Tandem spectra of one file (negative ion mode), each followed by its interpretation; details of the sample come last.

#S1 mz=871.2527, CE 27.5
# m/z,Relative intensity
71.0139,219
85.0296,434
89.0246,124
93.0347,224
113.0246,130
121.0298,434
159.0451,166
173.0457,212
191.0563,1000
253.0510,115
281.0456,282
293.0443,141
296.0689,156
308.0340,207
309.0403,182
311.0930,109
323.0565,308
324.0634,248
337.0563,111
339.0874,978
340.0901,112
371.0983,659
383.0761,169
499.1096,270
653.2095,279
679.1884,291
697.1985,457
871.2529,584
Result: Best ion formula, uncertain: C38H47O23-. Estimated probability 0.57.
Assigned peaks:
- 71.0139 C3H3O2-
- 85.0296 C4H5O2-
- 89.0246 C3H5O3-
- 93.0347 C6H5O-
- 113.0246 C5H5O3-
- 121.0298 C7H5O2-
- 159.0451 C10H7O2-
- 173.0457 C7H9O5-
- 191.0563 C7H11O6-
- 253.0510 C15H9O4-
- 281.0456 C16H9O5-
- 296.0689 C17H12O5-•
- 309.0403 C17H9O6-
- 311.0930 C18H15O5-
- 323.0565 C18H11O6-
- 337.0563 C15H13O9-
- 339.0874 C19H15O6-
- 371.0983 C16H19O10-
- 499.1096 C21H23O14-
- 653.2095 C30H37O16-
- 679.1884 C31H35O17-
- 697.1985 C31H37O18-
- 871.2529 C38H47O23- (precursor)

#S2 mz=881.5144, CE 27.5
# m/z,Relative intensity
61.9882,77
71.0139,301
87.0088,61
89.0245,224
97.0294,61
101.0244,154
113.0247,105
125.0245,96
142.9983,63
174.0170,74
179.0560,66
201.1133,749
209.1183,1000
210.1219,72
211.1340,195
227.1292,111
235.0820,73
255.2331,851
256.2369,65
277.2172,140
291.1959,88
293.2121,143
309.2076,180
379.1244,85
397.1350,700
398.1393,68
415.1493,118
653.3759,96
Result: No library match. No confident formula. Fragments with one fitting formula: 125.0245 C6H5O3-, 113.0247 C5H5O3-, 101.0244 C4H5O3-, 97.0294 C5H5O2-, 89.0245 C3H5O3-, 87.0088 C3H3O3-, 71.0139 C3H3O2-. Possible markers: 89.0245 (lactate).

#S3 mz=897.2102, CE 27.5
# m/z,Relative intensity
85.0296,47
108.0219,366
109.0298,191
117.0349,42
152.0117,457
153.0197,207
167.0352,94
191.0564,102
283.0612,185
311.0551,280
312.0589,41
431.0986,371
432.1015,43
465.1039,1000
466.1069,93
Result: Best ion formula, uncertain: C42H41O22-. Estimated probability 0.59.
Assigned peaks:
- 85.0296 C4H5O2-
- 108.0219 C6H4O2-•
- 109.0298 C6H5O2-
- 117.0349 C8H5O-
- 152.0117 C7H4O4-•
- 153.0197 C7H5O4-
- 167.0352 C8H7O4-
- 191.0564 C7H11O6-
- 283.0612 C16H11O5-
- 431.0986 C21H19O10-
- 465.1039 C21H21O12-

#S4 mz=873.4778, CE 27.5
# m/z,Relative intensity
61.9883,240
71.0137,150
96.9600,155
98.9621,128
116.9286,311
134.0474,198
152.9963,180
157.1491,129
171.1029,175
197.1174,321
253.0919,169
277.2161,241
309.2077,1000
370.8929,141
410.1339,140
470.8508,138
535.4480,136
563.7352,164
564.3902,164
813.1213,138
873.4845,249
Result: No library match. No confident formula. Fragments with one fitting formula: 171.1029 C9H15O3-, 134.0474 C5H4N5-, 71.0137 C3H3O2-. Possible markers: 134.0474 (deprotonated adenine).

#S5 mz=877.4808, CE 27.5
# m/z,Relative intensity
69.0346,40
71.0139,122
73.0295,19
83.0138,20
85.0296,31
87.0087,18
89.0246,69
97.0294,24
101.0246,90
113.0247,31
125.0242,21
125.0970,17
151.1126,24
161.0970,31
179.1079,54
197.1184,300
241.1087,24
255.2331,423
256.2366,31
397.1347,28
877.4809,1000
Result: Best ion formula, uncertain: C43H73O18-. Estimated probability 0.59.
Assigned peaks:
- 69.0346 C4H5O-
- 71.0139 C3H3O2-
- 73.0295 C3H5O2-
- 83.0138 C4H3O2-
- 85.0296 C4H5O2-
- 87.0087 C3H3O3-
- 89.0246 C3H5O3-
- 97.0294 C5H5O2-
- 101.0246 C4H5O3-
- 113.0247 C5H5O3-
- 125.0242 C6H5O3-
- 125.0970 C8H13O-
- 151.1126 C10H15O-
- 161.0970 C11H13O-
- 179.1079 C11H15O2-
- 197.1184 C11H17O3-
- 241.1087 C12H17O5-
- 255.2331 C16H31O2-
- 397.1347 C15H25O12-
- 877.4809 C43H73O18- (precursor)

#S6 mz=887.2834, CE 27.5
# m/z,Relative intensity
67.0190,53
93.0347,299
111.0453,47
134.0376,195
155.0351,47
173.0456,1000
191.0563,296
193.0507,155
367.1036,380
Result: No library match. No confident formula. Fragments with one fitting formula: 93.0347 C6H5O-, 67.0190 C4H3O-. Possible markers: 93.0347 (phenolate).

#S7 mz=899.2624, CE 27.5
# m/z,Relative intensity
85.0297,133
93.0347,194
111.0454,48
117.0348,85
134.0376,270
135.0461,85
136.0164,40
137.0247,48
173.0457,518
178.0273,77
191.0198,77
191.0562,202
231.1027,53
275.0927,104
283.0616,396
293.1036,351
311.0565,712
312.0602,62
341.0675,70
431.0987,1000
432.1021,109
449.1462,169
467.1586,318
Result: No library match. No confident formula. Fragments with one fitting formula: 173.0457 C7H9O5-, 93.0347 C6H5O-, 85.0297 C4H5O2-. Possible markers: 93.0347 (phenolate).

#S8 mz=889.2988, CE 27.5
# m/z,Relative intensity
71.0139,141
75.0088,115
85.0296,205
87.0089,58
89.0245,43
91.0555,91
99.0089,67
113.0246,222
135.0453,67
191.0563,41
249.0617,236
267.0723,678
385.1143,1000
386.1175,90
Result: Best ion formula, uncertain: C39H53O23-. Estimated probability 0.83.
Assigned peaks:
- 71.0139 C3H3O2-
- 75.0088 C2H3O3-
- 85.0296 C4H5O2-
- 87.0089 C3H3O3-
- 89.0245 C3H5O3-
- 91.0555 C7H7-
- 99.0089 C4H3O3-
- 113.0246 C5H5O3-
- 135.0453 C8H7O2-
- 191.0563 C7H11O6-
- 249.0617 C9H13O8-
- 267.0723 C9H15O9-
- 385.1143 C17H21O10-

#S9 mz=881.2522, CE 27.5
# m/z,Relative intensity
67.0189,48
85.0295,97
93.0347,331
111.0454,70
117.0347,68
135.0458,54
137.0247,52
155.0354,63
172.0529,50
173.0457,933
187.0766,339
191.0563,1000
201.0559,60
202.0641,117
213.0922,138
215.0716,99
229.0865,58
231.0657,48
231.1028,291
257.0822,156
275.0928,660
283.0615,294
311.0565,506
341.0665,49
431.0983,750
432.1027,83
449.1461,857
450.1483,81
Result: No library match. No confident formula. Fragments with one fitting formula: 173.0457 C7H9O5-, 155.0354 C7H7O4-, 111.0454 C6H7O2-, 93.0347 C6H5O-, 85.0295 C4H5O2-. Possible markers: 93.0347 (phenolate).

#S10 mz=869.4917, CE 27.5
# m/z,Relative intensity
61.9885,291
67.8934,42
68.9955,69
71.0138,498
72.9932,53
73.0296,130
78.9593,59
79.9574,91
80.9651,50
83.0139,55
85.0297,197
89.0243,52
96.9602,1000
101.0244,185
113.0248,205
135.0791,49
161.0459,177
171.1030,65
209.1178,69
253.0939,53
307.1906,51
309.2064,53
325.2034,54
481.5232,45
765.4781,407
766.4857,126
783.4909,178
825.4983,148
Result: Best ion formula, uncertain: C45H73O16-.

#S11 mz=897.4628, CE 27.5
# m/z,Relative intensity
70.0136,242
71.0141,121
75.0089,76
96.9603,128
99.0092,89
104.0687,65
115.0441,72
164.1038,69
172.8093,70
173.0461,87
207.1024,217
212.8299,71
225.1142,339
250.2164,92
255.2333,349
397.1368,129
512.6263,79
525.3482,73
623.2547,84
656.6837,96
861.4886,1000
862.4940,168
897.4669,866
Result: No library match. No confident formula. Precursor loses HCl to 861.4886. Fragments with one fitting formula: 173.0461 C7H9O5-, 99.0092 C4H3O3-, 75.0089 C2H3O3-, 71.0141 C3H3O2-.

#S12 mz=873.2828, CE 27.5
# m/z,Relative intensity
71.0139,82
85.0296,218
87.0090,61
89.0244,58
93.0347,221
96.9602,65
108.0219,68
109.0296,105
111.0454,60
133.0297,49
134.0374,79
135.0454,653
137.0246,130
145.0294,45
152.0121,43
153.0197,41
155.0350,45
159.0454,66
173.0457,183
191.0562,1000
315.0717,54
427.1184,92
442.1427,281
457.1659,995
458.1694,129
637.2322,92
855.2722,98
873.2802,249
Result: Likely formula C42H50O20 ([M-H]-, ion C42H49O20-). Estimated probability 0.84.
Assigned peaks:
- 71.0139 C3H3O2-
- 85.0296 C4H5O2-
- 87.0090 C3H3O3-
- 89.0244 C3H5O3-
- 93.0347 C6H5O-
- 109.0296 C6H5O2-
- 111.0454 C6H7O2-
- 133.0297 C8H5O2-
- 135.0454 C8H7O2-
- 137.0246 C7H5O3-
- 145.0294 C9H5O2-
- 153.0197 C7H5O4-
- 155.0350 C7H7O4-
- 159.0454 C10H7O2-
- 173.0457 C7H9O5-
- 191.0562 C7H11O6-
- 427.1184 C26H19O6-
- 442.1427 C27H22O6-•
- 457.1659 C28H25O6-
- 637.2322 C34H37O12-
- 855.2722 C42H47O19-
- 873.2802 C42H49O20- (precursor)

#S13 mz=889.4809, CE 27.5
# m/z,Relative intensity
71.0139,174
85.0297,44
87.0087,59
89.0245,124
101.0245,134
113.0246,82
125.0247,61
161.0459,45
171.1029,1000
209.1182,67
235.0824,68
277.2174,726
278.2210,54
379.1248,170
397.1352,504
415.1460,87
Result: Best ion formula, uncertain: C44H73O18-. Estimated probability 0.64.
Assigned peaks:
- 71.0139 C3H3O2-
- 85.0297 C4H5O2-
- 87.0087 C3H3O3-
- 89.0245 C3H5O3-
- 101.0245 C4H5O3-
- 113.0246 C5H5O3-
- 125.0247 C6H5O3-
- 161.0459 C6H9O5-
- 171.1029 C9H15O3-
- 209.1182 C12H17O3-
- 235.0824 C9H15O7-
- 277.2174 C18H29O2-
- 379.1248 C15H23O11-
- 397.1352 C15H25O12-
- 415.1460 C15H27O13-

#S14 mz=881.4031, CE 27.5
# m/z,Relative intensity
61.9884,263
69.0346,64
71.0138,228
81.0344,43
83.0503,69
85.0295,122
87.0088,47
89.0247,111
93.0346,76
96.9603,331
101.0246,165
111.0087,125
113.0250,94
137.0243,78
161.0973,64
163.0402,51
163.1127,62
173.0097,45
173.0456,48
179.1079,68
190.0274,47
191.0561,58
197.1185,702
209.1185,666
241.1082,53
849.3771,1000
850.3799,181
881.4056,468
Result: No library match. No confident formula. Precursor loses CH4O to 849.3771. Fragments with one fitting formula: 163.1127 C11H15O-, 137.0243 C7H5O3-, 113.0250 C5H5O3-, 111.0087 C5H3O3-, 101.0246 C4H5O3-, 93.0346 C6H5O-, 89.0247 C3H5O3-, 85.0295 C4H5O2-, 83.0503 C5H7O-, 71.0138 C3H3O2-, 69.0346 C4H5O-.

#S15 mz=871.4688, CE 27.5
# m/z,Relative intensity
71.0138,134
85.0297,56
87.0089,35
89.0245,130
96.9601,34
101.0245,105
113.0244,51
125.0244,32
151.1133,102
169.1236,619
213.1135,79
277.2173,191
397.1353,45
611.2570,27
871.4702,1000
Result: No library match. No confident formula. Fragments with one fitting formula: 169.1236 C10H17O2-, 151.1133 C10H15O-, 125.0244 C6H5O3-, 113.0244 C5H5O3-, 101.0245 C4H5O3-, 89.0245 C3H5O3-, 87.0089 C3H3O3-, 85.0297 C4H5O2-, 71.0138 C3H3O2-. Possible markers: 89.0245 (lactate).

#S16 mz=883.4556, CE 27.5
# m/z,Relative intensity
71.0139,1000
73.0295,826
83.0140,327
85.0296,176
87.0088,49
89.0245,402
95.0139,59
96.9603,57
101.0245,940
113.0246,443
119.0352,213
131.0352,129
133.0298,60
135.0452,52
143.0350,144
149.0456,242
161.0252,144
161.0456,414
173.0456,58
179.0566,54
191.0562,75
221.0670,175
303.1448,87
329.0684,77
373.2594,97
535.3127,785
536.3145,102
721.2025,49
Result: Best ion formula, uncertain: C41H71O20-. Estimated probability 0.57.
Assigned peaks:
- 71.0139 C3H3O2-
- 73.0295 C3H5O2-
- 83.0140 C4H3O2-
- 85.0296 C4H5O2-
- 87.0088 C3H3O3-
- 89.0245 C3H5O3-
- 95.0139 C5H3O2-
- 101.0245 C4H5O3-
- 113.0246 C5H5O3-
- 119.0352 C4H7O4-
- 131.0352 C5H7O4-
- 133.0298 C8H5O2-
- 135.0452 C8H7O2-
- 143.0350 C6H7O4-
- 149.0456 C5H9O5-
- 161.0252 C9H5O3-
- 161.0456 C6H9O5-
- 173.0456 C7H9O5-
- 179.0566 C6H11O6-
- 191.0562 C7H11O6-
- 221.0670 C8H13O7-
- 303.1448 C14H23O7-
- 373.2594 C20H37O6-
- 535.3127 C26H47O11-

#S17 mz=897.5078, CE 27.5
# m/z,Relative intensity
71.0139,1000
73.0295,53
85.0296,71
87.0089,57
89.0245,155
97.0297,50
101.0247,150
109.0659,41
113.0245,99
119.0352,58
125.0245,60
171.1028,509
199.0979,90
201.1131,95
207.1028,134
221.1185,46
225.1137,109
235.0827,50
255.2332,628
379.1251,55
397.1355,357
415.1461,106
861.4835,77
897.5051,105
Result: Likely formula C43H78O19 ([M-H]-, ion C43H77O19-). Estimated probability 0.80.
Assigned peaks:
- 71.0139 C3H3O2-
- 73.0295 C3H5O2-
- 85.0296 C4H5O2-
- 87.0089 C3H3O3-
- 89.0245 C3H5O3-
- 97.0297 C5H5O2-
- 101.0247 C4H5O3-
- 109.0659 C7H9O-
- 113.0245 C5H5O3-
- 119.0352 C4H7O4-
- 125.0245 C6H5O3-
- 171.1028 C9H15O3-
- 199.0979 C10H15O4-
- 201.1131 C10H17O4-
- 207.1028 C12H15O3-
- 221.1185 C13H17O3-
- 225.1137 C12H17O4-
- 235.0827 C9H15O7-
- 255.2332 C16H31O2-
- 379.1251 C15H23O11-
- 397.1355 C15H25O12-
- 415.1461 C15H27O13-
- 897.5051 C43H77O19- (precursor)

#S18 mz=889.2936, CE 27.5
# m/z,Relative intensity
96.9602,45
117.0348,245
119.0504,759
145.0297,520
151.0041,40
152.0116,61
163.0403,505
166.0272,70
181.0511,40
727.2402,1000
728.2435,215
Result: Likely formula C46H50O18 ([M-H]-, ion C46H49O18-). Estimated probability 0.82.
Assigned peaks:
- 117.0348 C8H5O-
- 119.0504 C8H7O-
- 145.0297 C9H5O2-
- 163.0403 C9H7O3-
- 181.0511 C9H9O4-
- 727.2402 C40H39O13-

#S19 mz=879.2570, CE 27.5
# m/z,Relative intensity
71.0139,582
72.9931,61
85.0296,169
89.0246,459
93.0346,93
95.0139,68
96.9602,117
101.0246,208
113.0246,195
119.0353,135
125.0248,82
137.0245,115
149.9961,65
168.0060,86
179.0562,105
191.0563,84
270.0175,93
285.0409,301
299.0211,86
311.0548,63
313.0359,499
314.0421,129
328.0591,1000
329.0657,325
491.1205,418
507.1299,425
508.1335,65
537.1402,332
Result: Best ion formula, uncertain: C40H47O22-. Estimated probability 0.81.
Assigned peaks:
- 71.0139 C3H3O2-
- 72.9931 C2HO3-
- 85.0296 C4H5O2-
- 89.0246 C3H5O3-
- 93.0346 C6H5O-
- 95.0139 C5H3O2-
- 101.0246 C4H5O3-
- 113.0246 C5H5O3-
- 119.0353 C4H7O4-
- 125.0248 C6H5O3-
- 137.0245 C7H5O3-
- 179.0562 C6H11O6-
- 191.0563 C7H11O6-
- 285.0409 C15H9O6-
- 313.0359 C16H9O7-
- 328.0591 C17H12O7-•
- 491.1205 C23H23O12-
- 507.1299 C27H23O10-
- 537.1402 C28H25O11-

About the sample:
Organism listed for the study: Phyllostachys edulis
Acquired on: Q Exactive
Title: Reference metabolome of Phyllostachys edulis, several tissues, redundant spectra removed
